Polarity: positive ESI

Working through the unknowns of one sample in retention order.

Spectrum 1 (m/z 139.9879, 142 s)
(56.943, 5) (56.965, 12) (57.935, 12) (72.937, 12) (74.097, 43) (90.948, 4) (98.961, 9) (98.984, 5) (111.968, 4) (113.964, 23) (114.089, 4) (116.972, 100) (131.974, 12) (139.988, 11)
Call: Reads as inorganic or metal-containing ion. Estimated probability 0.80.

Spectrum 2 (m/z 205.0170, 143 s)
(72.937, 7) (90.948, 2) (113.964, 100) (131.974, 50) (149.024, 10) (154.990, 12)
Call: Reads as inorganic or metal-containing ion. Estimated probability 0.80.

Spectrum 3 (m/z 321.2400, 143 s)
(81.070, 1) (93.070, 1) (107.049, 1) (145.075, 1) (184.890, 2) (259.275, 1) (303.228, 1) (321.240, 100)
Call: Best ion formula, uncertain: C18H34NaO3+.

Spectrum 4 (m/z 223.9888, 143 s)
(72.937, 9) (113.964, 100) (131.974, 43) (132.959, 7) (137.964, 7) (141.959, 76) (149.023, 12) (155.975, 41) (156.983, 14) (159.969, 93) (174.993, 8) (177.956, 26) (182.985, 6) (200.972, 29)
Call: Reads as inorganic or metal-containing ion. Estimated probability 0.80.

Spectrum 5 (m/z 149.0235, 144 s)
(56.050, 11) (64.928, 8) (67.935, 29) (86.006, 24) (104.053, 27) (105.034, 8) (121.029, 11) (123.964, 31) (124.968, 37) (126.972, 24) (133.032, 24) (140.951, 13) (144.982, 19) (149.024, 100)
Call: Reads as inorganic or metal-containing ion. Estimated probability 0.80.

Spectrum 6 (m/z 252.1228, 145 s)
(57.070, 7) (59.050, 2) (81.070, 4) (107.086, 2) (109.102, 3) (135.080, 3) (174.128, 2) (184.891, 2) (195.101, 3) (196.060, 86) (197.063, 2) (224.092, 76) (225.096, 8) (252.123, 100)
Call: Losses from the precursor: C2H4 to 224.092, C4H8 to 196.060. [M+H]+ of C13H17NO4; a weak lead is CCOC(=O)c1cc(C(=O)OCC)c(C)nc1C or something close to it. Likely class: Pyridines and derivatives. Estimated probability 0.52.
Possible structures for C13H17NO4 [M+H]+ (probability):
42% CCOC(=O)c1cc(C(=O)OCC)c(C)nc1C
8% diethyl 2-ethylpyridine-3,5-dicarboxylate, CCOC(=O)c1cnc(CC)c(C(=O)OCC)c1
50% other

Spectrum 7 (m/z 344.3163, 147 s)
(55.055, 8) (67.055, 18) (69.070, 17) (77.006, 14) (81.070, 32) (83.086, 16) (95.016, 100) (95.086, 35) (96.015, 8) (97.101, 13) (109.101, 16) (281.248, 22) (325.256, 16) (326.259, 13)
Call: C20H42NO3+; most likely C20H38O3 as [M+NH4]+. No structure assigned. Estimated probability 0.85.

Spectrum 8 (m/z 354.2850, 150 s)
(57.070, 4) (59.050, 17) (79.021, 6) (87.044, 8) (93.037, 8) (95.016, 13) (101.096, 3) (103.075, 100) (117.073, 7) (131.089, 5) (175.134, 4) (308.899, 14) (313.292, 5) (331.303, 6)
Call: Peaks explained: 103.075 C5H11O2+, 59.050 C3H7O+. C17H40NO6+; most likely C17H36O6 as [M+NH4]+. No structure assigned. Likely class: Organooxygen compounds. Estimated probability 0.90.
Possible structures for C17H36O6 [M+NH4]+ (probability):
39% CCCCOCCOCCOCOCCOCCOCCCC
61% other

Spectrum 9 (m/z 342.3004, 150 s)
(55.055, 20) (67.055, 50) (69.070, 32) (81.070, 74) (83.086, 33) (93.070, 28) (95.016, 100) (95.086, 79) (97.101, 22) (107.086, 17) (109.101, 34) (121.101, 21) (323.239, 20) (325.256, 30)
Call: The ion is C20H40NO3+. Estimated probability 0.95.

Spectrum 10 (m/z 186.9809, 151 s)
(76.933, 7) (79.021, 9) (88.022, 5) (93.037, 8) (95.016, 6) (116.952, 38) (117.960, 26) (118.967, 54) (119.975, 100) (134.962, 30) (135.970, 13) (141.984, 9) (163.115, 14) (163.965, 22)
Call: Reads as inorganic or metal-containing ion. Estimated probability 0.80.

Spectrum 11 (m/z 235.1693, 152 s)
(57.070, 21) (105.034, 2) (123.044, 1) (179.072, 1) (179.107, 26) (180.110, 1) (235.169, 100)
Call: Losses from the precursor: C4H8 to 179.107. [M+H]+ of C15H22O2; a weak lead is 3,5-Ditert-butyl-4-hydroxybenzaldehyde, CC(C)(C)c1cc(C=O)cc(C(C)(C)C)c1O or something close to it. Estimated probability 0.59.
Possible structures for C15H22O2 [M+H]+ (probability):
44% 3,5-Ditert-butyl-4-hydroxybenzaldehyde, CC(C)(C)c1cc(C=O)cc(C(C)(C)C)c1O
6% 3,5-Di-tert-butylsalicylaldehyde, CC(C)(C)c1cc(C=O)c(O)c(C(C)(C)C)c1
50% other

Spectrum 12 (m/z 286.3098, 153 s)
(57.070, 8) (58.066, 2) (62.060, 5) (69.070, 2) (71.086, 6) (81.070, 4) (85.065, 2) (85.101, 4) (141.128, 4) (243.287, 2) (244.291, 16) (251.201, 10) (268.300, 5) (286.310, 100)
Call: Losses from the precursor: H2O to 268.300. C18H40NO+; most likely C18H39NO as [M+H]+. No structure assigned. This scan alone may not settle the call. Estimated probability 0.89.

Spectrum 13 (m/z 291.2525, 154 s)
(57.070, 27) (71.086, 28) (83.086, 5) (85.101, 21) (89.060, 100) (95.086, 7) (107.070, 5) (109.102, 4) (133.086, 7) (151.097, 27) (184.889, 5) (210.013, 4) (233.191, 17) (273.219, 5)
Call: [M+H]+ of C16H34O4; a weak lead is 2-[2-(2-decoxyethoxy)ethoxy]ethanol, CCCCCCCCCCOCCOCCOCCO or something close to it. Likely class: Organooxygen compounds. Estimated probability 0.52.
Possible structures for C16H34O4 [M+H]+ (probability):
52% 2-[2-(2-decoxyethoxy)ethoxy]ethanol, CCCCCCCCCCOCCOCCOCCO
4% 2-[2-(2-decan-2-yloxyethoxy)ethoxy]ethanol, CCCCCCCCC(C)OCCOCCOCCO
44% other

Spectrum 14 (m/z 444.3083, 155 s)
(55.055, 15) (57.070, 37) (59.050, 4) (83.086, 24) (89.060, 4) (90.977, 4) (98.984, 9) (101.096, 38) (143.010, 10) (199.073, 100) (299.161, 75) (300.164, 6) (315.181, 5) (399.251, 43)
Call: Losses from the precursor: C2H7N to 399.251. Peaks explained: 399.251 C18H40O7P+, 299.161 C12H28O6P+, 199.073 C6H16O5P+. C20H47NO7P+; most likely C20H43O7P as [M+NH4]+. No structure assigned. Likely class: Organic phosphoric acids and derivatives. Estimated probability 0.88.

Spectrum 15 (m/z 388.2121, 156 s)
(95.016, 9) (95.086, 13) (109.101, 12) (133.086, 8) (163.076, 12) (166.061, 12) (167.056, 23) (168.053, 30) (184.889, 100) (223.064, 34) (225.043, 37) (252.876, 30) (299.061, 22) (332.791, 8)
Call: Reads as siloxane background ion. This scan alone may not settle the call. Estimated probability 0.93.

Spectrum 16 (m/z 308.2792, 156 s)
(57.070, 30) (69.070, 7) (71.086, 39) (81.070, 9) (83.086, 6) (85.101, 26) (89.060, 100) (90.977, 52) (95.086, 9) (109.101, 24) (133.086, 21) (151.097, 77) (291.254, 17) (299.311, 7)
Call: Main product ions: 151.097 C6H15O4+, 71.086 C5H11+, 57.070 C4H9+. [M+NH4]+ of C16H34O4; a weak lead is 2-[2-(2-decoxyethoxy)ethoxy]ethanol, CCCCCCCCCCOCCOCCOCCO or something close to it. Likely class: Organooxygen compounds. Estimated probability 0.50.
Possible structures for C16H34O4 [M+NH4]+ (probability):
38% 2-[2-(2-decoxyethoxy)ethoxy]ethanol, CCCCCCCCCCOCCOCCOCCO
4% 2-[2-[2-(7-methylnonoxy)ethoxy]ethoxy]ethanol, CCC(C)CCCCCCOCCOCCOCCO
4% 2-[2-[2-(8-methylnonoxy)ethoxy]ethoxy]ethanol, CC(C)CCCCCCCOCCOCCOCCO
54% other

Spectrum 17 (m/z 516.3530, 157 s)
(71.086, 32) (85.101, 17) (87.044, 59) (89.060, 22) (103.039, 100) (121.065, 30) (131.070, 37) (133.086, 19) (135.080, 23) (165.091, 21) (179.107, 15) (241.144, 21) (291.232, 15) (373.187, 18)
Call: [M+NH4]+ of C27H46O8; a weak lead is CCCCCCCCCc1ccc(OCCOCCOCCOCCOCCOCC(=O)O)cc1 or something close to it. Estimated probability 0.52.
Possible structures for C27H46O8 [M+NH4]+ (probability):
36% CCCCCCCCCc1ccc(OCCOCCOCCOCCOCCOCC(=O)O)cc1
8% CCC(C)CCC(CC)c1ccc(OCCOCCOCCOCCOCCOCC(=O)O)cc1
56% other

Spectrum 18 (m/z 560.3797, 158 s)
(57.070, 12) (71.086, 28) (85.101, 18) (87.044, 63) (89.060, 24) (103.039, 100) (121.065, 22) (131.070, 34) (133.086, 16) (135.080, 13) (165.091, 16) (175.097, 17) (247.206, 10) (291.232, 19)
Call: [M+NH4]+ of C29H50O9; a weak lead is CCCCCCCCCc1ccc(OCCOCCOCCOCCOCCOCCOCC(=O)O)cc1 or something close to it. Estimated probability 0.52.
Possible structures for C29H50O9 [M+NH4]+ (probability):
19% CCCCCCCCCc1ccc(OCCOCCOCCOCCOCCOCCOCC(=O)O)cc1
8% CCC(C)CCC(CC)c1ccc(OCCOCCOCCOCCOCCOCCOCC(=O)O)cc1
73% other

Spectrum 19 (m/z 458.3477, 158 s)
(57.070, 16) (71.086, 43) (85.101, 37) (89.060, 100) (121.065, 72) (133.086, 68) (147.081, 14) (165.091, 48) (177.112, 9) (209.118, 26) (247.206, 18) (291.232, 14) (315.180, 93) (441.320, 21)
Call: [M+NH4]+ of C25H44O6; a weak lead is CCCCCCCCCc1ccc(OCCOCCOCCOCCOCCO)cc1 or something close to it. Likely class: Benzene and substituted derivatives. Estimated probability 0.51.
Possible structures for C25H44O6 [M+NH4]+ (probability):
28% CCCCCCC(C)(C)c1ccc(OCCOCCOCCOCCOCCO)cc1
14% CCCCCCCCCc1ccc(OCCOCCOCCOCCOCCO)cc1
58% other

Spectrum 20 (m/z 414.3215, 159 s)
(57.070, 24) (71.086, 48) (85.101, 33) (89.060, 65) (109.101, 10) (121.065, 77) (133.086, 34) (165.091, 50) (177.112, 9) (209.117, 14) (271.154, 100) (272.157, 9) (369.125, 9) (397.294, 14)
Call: Losses from the precursor: NH3 to 397.294. Fragment formulas: 271.154 C14H23O5+, 165.091 C10H13O2+, 121.065 C8H9O+, 85.101 C6H13+, 71.086 C5H11+, 57.070 C4H9+. [M+NH4]+ of C23H40O5; a weak lead is nonoxynol 4, CCCCCCCCCc1ccc(OCCOCCOCCOCCO)cc1 or something close to it. Estimated probability 0.51.
Possible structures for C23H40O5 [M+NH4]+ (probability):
30% CCCCCCC(C)(C)c1ccc(OCCOCCOCCOCCO)cc1
19% nonoxynol 4, CCCCCCCCCc1ccc(OCCOCCOCCOCCO)cc1
51% other

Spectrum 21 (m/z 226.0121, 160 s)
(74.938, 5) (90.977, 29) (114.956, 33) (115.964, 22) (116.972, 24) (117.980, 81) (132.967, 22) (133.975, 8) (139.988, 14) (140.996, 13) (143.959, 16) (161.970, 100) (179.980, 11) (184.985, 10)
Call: Reads as inorganic or metal-containing ion. Estimated probability 0.80.

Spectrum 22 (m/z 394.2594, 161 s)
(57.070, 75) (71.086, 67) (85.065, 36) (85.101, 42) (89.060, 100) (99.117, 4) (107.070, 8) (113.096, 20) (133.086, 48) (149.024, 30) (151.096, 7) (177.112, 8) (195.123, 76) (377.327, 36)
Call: C22H36NO5+; most likely C22H32O5 as [M+NH4]+. No structure assigned. Estimated probability 0.81.

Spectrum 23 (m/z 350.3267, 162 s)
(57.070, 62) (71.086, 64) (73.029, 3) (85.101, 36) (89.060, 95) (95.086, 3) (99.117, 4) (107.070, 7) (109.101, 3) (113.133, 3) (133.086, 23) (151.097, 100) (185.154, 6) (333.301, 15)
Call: Losses from the precursor: NH3 to 333.301. Fragment formulas: 151.097 C6H15O4+, 71.086 C5H11+. [M+NH4]+ of C19H40O4; a weak lead is 2-[2-(2-tridecoxyethoxy)ethoxy]ethanol, CCCCCCCCCCCCCOCCOCCOCCO or something close to it. Likely class: Organooxygen compounds. Estimated probability 0.52.
Possible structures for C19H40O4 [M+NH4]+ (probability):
35% 2-[2-(2-tridecoxyethoxy)ethoxy]ethanol, CCCCCCCCCCCCCOCCOCCOCCO
7% 2-[2-[2-(11-methyldodecoxy)ethoxy]ethoxy]ethanol, CC(C)CCCCCCCCCCOCCOCCOCCO
58% other

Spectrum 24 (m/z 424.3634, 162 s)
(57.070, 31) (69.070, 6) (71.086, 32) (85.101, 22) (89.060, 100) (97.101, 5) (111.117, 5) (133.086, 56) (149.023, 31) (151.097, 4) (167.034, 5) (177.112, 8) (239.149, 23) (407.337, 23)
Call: Losses from the precursor: NH3 to 407.337. Fragments: 407.337 C22H47O6+, 239.149 C10H23O6+, 71.086 C5H11+, 57.070 C4H9+. [M+NH4]+ of C22H46O6; a weak lead is Laureth-5, CCCCCCCCCCCCOCCOCCOCCOCCOCCO or something close to it. Likely class: Organooxygen compounds. Estimated probability 0.61.
Possible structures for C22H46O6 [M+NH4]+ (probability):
61% Laureth-5, CCCCCCCCCCCCOCCOCCOCCOCCOCCO
7% CCCCCC(C)CCCCCOCCOCCOCCOCCOCCO
6% CCCCCCCCC(C)CCOCCOCCOCCOCCOCCO
3% CCCCCCC(C)CCCCOCCOCCOCCOCCOCCO
23% other

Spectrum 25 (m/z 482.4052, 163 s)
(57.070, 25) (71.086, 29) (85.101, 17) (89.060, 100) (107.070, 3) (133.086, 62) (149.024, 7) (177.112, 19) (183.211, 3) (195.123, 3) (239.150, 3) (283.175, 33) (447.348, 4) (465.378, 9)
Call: C25H56NO7+; most likely C25H52O7 as [M+NH4]+. No structure assigned. Likely class: Organooxygen compounds. Estimated probability 0.89.
Possible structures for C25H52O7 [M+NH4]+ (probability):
28% CCCCCCCCCCCCCOCCOCCOCCOCCOCCOCCO
6% CCCCCCCCCCCC(C)OCCOCCOCCOCCOCCOCCO (in silico)
66% other

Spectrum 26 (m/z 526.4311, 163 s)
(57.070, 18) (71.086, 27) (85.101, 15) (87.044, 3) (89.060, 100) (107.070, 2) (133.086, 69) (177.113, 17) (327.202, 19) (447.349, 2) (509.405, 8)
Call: Likely CCCCCCCCCCCCCOCCOCCOCCOCCOCCOCCOCCO or a close isomer (C27H56O8, [M+NH4]+). Likely class: Organooxygen compounds. Estimated probability 0.70.
Possible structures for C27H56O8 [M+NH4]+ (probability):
70% CCCCCCCCCCCCCOCCOCCOCCOCCOCCOCCOCCO
4% CC(C)CCCCCCCCCCOCCOCCOCCOCCOCCOCCOCCO
26% other

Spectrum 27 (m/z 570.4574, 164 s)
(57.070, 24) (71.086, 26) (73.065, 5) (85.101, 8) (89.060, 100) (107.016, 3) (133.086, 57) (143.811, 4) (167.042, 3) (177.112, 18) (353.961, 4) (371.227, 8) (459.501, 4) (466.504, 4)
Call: [M+NH4]+ of C29H60O9; a weak lead is CCCCCCCCCCCCCOCCOCCOCCOCCOCCOCCOCCOCCO or something close to it. Likely class: Organooxygen compounds. Estimated probability 0.53.
Possible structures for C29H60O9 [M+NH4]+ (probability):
45% CCCCCCCCCCCCCOCCOCCOCCOCCOCCOCCOCCOCCO
5% CC(C)CCCCCCCCCCOCCOCCOCCOCCOCCOCCOCCOCCO
4% CCCCCCCCCCCC(C)OCCOCCOCCOCCOCCOCCOCCOCCO
46% other

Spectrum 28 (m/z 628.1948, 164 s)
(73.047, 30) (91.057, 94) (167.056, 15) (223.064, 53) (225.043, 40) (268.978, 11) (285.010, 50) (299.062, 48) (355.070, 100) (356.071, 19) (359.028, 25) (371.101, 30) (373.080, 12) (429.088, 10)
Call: Reads as siloxane background ion. Estimated probability 0.95.

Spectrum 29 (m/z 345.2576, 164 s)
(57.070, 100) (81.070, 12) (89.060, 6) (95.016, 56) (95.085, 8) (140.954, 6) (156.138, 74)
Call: Best ion formula, uncertain: C17H34N3O4+. The selected precursor is its M+1 isotope peak. Estimated probability 0.61.
